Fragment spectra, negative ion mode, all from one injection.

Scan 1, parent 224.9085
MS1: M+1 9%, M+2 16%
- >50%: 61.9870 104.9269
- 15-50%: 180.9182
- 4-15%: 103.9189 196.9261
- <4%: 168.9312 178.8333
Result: Likely inorganic or metal-containing ion. Estimated probability 0.80. Eluted at 634 s. Energy setting: 30.

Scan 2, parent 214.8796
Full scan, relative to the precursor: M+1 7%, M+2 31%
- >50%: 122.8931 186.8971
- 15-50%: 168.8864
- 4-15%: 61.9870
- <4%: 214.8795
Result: Likely inorganic or metal-containing ion. Estimated probability 0.80. Eluted at 634 s. Energy setting: 30.

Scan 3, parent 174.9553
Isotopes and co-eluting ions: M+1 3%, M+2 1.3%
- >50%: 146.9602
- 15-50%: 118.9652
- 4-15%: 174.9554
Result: Likely inorganic or metal-containing ion. This scan alone may not settle the call. Estimated probability 0.78. Eluted at 631 s. Energy setting: 30.

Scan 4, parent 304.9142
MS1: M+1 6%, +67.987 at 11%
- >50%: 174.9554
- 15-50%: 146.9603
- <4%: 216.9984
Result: Likely inorganic or metal-containing ion. This scan alone may not settle the call. Estimated probability 0.78. Eluted at 634 s. Energy setting: 30.

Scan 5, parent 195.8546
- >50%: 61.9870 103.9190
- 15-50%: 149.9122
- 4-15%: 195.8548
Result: Likely inorganic or metal-containing ion. Estimated probability 0.80. Eluted at 633 s. Energy setting: 30.

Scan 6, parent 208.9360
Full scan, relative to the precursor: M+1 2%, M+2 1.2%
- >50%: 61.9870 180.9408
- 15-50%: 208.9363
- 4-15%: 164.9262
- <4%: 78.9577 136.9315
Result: Likely inorganic or metal-containing ion. Estimated probability 0.80. Eluted at 632 s. Energy setting: 30.

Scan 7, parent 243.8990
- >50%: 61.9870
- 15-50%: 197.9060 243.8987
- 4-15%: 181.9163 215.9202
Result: Likely inorganic or metal-containing ion. This scan alone may not settle the call. Estimated probability 0.78. Eluted at 635 s. Energy setting: 30.

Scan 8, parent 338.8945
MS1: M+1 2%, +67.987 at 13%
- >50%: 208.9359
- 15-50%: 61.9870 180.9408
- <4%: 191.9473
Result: Likely inorganic or metal-containing ion. Estimated probability 0.80. Eluted at 632 s. Energy setting: 30.

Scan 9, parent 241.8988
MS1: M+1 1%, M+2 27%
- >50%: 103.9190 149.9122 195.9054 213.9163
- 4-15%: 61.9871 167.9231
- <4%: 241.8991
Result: Likely inorganic or metal-containing ion. Estimated probability 0.80. Eluted at 632 s. Energy setting: 30.

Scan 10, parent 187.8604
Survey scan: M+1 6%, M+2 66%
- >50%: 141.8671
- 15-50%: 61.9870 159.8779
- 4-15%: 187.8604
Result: Likely inorganic or metal-containing ion. Estimated probability 0.80. Eluted at 633 s. Energy setting: 30.

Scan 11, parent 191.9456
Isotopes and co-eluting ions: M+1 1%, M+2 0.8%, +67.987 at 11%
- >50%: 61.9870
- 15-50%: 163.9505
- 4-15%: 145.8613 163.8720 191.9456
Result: Likely inorganic or metal-containing ion. Estimated probability 0.80. Eluted at 632 s. Energy setting: 30.

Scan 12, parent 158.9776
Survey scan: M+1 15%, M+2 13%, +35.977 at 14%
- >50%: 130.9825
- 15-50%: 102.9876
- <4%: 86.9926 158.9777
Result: Reads as magnesium adduct ion (MgC3H3O6-). Estimated probability 0.86. Eluted at 633 s. Energy setting: 30.

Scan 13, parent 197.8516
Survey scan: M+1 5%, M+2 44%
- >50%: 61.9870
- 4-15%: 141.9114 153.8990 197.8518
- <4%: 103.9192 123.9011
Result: Likely inorganic or metal-containing ion. Estimated probability 0.80. Eluted at 633 s. Energy setting: 30.

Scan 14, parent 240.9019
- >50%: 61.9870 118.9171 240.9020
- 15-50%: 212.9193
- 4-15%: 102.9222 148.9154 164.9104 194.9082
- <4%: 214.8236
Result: Likely inorganic or metal-containing ion. Estimated probability 0.80. Eluted at 632 s. Energy setting: 30.

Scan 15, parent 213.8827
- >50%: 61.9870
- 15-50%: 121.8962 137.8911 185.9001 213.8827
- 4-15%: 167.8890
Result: Likely inorganic or metal-containing ion. Estimated probability 0.80. Eluted at 633 s. Energy setting: 30.

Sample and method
Sample origin: Arabidopsis thaliana
MS platform: Thermo Q Exactive HF hybrid Orbitrap
Material: plant tissue
Method: HILIC amide, negative mode
Project: Arabidopsis Nit1 knockout metabolomics
Accession: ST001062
